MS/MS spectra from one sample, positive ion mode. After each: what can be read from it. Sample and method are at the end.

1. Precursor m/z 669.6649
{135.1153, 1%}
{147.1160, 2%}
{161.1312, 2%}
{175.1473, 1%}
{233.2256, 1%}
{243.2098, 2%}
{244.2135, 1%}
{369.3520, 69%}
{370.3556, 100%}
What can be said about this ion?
Tentative formulas, best first: C45H85N2O+, score 0.32. RT = 11.1 min

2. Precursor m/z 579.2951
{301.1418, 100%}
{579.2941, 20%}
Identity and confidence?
Likely Dibutyl phthalate, CCCCOC(=O)c1ccccc1C(=O)OCCCC or a close isomer (C16H22O4, [2M+Na]+). This ion alone may not settle the call. RT = 11.2 min

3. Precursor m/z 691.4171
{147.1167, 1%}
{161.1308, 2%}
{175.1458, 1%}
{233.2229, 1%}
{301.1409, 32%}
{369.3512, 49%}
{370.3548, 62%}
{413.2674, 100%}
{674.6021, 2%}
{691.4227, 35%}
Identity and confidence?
Best ion formula, uncertain: C40H60NaO8+. RT = 11.2 min

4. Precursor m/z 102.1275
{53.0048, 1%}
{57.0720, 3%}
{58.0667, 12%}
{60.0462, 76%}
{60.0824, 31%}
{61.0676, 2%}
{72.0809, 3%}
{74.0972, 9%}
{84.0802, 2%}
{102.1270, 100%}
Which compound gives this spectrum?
Ion C6H16N+, likely [M+H]+ of C6H15N; structure open. Much of the strong signal is not assigned to this ion. RT = 11.2 min

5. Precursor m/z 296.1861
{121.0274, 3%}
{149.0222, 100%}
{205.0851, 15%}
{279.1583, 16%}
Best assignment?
Likely Dibutyl phthalate, CCCCOC(=O)c1ccccc1C(=O)OCCCC or a close isomer (C16H22O4, [M+NH4]+). Likely class: Benzene and substituted derivatives. RT = 11.2 min.
Possible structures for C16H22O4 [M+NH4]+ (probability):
  Dibutyl phthalate, CCCCOC(=O)c1ccccc1C(=O)OCCCC 0.45
  Diisobutyl phthalate, CC(C)COC(=O)c1ccccc1C(=O)OCC(C)C 0.03
  something else 0.52
Assigned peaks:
  149.0222: C8H5O3+
  279.1583: C16H23O4+

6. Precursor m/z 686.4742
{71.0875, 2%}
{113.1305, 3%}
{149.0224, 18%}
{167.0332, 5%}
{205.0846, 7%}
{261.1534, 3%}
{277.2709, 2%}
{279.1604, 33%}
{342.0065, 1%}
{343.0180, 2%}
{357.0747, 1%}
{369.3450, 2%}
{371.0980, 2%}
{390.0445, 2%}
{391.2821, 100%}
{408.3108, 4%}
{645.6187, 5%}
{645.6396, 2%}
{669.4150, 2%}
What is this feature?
Tentative formulas, best first: C35H70NNaO8P+, score 0.14. RT = 11.2 min

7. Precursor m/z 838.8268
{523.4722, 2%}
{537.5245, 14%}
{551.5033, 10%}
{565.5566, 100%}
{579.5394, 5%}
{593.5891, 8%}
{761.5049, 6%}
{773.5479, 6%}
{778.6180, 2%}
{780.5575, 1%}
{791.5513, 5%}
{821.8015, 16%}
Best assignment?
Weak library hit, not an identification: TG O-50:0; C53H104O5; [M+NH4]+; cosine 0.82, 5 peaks. RT = 11.3 min

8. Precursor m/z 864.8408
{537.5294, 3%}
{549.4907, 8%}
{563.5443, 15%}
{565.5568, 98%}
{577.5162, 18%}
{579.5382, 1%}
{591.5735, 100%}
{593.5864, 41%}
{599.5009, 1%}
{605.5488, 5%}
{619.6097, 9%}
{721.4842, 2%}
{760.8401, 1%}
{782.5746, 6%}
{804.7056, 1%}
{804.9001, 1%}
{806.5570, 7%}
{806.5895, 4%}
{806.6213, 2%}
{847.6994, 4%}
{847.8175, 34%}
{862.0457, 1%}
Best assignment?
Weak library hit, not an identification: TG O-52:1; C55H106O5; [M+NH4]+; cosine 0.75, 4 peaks. RT = 11.3 min

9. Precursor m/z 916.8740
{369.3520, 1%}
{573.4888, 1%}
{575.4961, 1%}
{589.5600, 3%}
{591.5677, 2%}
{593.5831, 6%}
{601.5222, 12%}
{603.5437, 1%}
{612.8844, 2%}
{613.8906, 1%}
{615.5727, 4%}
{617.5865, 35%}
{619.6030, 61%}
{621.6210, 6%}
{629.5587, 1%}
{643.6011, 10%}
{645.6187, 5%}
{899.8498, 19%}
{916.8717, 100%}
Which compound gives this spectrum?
Best ion formula, uncertain: C59H114NO5+. RT = 11.4 min.
Assigned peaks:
  593.5831: C39H77O3+
  615.5727: C41H75O3+
  617.5865: C41H77O3+
  619.6030: C41H79O3+
  621.6210: C41H81O3+
  643.6011: C43H79O3+
  645.6187: C43H81O3+
  916.8717: C59H114NO5+ precursor

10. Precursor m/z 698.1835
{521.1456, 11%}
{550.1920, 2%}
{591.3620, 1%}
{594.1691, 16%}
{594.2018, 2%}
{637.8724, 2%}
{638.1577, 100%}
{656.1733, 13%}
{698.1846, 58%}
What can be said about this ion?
Neutral losses: C2H2O to 656.1733, C2H4O2 to 638.1577. RT = 11.5 min

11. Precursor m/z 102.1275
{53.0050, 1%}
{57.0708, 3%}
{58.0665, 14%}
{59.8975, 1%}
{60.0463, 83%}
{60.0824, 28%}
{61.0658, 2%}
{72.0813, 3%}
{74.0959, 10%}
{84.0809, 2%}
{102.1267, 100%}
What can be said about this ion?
Ion C6H16N+, likely [M+H]+ of C6H15N; structure open. RT = 11.6 min

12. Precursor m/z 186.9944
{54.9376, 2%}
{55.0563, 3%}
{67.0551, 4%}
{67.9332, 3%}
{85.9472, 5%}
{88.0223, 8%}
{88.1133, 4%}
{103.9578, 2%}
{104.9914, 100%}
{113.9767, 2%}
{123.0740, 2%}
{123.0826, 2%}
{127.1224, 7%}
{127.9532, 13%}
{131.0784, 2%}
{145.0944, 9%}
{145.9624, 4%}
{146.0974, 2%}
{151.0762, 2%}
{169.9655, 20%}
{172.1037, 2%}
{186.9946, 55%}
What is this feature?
Neutral losses: NH3 to 169.9655. RT = 11.6 min

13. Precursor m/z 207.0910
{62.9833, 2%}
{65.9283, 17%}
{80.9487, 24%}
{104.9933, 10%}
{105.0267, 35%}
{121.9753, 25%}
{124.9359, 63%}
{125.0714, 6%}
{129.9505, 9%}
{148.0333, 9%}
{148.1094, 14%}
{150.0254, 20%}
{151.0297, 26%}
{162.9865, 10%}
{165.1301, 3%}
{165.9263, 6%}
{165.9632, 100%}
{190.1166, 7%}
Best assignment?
Reads as calcium adduct ion (CaC8H18NONa+). RT = 11.6 min

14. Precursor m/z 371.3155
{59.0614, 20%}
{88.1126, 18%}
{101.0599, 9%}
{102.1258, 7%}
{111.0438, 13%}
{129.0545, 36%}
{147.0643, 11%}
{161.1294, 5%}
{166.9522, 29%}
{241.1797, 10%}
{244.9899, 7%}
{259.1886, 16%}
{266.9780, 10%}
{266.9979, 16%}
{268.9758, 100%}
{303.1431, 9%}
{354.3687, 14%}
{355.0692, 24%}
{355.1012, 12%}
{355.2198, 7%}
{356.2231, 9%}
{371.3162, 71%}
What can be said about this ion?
Fragments with one fitting formula: 102.1258 C6H16N+, 88.1126 C5H14N+, 59.0614 C2H7N2+. RT = 11.6 min

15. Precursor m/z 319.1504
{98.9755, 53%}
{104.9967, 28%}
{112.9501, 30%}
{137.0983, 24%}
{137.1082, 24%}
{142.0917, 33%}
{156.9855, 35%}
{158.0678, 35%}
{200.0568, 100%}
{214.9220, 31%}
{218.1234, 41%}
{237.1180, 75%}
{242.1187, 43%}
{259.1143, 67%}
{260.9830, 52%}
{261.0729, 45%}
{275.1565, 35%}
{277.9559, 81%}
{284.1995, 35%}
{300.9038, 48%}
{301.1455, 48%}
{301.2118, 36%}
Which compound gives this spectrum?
Neutral losses: CO2 to 275.1565. Fragments with one fitting formula: 137.1082 C8H13N2+. RT = 11.7 min

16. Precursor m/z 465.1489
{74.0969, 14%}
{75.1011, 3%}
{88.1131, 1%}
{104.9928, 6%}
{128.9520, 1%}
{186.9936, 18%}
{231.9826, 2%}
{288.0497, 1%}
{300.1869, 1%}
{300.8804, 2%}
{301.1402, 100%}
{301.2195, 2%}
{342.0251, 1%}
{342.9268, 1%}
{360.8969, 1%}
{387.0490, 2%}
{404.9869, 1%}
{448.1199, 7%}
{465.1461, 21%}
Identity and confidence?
Fragments with one fitting formula: 74.0969 C4H12N+. Tentative formulas, best first: C25H25N2O5S+, score 0.39; C17H29N4O7S2+, score 0.15. RT = 11.7 min

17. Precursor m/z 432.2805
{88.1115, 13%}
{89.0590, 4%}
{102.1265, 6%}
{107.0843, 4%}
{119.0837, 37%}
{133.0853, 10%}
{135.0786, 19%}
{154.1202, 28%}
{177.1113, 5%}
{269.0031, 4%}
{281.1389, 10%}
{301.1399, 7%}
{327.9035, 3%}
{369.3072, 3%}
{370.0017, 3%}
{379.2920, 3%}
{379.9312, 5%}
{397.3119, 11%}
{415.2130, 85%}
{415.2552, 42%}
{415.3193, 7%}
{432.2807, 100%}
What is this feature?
Best ion formula, uncertain: C18H42NO10+. The call may need more than this one scan. RT = 11.9 min

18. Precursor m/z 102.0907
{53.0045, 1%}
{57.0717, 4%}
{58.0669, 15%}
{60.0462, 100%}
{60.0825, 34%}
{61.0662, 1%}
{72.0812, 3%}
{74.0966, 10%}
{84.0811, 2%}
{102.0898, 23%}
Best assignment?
Best ion formula, uncertain: C5H12NO+. Much of the strong signal is not assigned to this ion. RT = 12.1 min

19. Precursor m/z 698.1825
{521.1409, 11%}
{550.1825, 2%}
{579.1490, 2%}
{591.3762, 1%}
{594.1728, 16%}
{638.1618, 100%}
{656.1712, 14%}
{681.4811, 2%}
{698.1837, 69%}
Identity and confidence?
Neutral losses: C2H2O to 656.1712, C2H4O2 to 638.1618. RT = 12.1 min

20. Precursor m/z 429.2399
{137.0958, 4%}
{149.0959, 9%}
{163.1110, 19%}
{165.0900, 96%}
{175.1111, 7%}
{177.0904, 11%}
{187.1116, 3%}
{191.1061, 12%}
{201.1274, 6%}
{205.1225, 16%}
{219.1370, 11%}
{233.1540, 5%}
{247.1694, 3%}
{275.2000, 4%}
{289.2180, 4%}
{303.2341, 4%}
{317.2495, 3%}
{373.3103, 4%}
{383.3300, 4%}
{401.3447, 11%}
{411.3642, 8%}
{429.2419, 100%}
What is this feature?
Tentative formulas, best first: C22H38O6P+, score 0.21; C24H33N2O5+, score 0.13. RT = 12.3 min

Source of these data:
Sample origin: Mus musculus
Sample metadata: treatment: control diet; strain: C57BL/6; time: 16 weeks of age; material: plasma
Dataset: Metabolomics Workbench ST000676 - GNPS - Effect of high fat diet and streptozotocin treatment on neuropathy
